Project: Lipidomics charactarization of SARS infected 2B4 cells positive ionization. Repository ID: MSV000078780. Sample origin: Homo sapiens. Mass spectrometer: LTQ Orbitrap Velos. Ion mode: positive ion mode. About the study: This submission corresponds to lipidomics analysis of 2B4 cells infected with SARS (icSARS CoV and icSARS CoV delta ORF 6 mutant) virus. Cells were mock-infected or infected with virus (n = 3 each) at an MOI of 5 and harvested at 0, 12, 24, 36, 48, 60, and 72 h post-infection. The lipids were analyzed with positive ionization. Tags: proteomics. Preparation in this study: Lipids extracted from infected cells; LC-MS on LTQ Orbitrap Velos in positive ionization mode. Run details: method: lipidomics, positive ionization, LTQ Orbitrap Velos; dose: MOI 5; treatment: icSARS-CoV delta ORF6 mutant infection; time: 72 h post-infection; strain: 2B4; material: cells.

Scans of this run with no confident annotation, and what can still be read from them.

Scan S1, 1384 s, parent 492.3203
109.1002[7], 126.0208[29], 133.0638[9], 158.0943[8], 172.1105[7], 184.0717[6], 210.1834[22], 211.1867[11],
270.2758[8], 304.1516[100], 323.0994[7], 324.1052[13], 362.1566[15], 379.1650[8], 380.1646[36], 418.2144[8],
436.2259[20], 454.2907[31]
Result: Low-mass fragments fit 172.1105 C12H14N+, 109.1002 C8H13+. No confident formula. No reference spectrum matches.

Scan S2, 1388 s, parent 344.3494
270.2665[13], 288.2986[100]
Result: The ion is C21H46NO2+. A better scan would help confirm this. Some main peaks are unassigned, so the spectrum may be mixed.

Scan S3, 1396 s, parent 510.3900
104.1062[100] (C5H14NO+), 184.0718[19] (C5H15NO4P+), 510.3866[27] (C26H57NO6P+ precursor)
Result: Probably LPC O-18:0, C26H56NO6P, as [M+H]+. (p = 0.75)
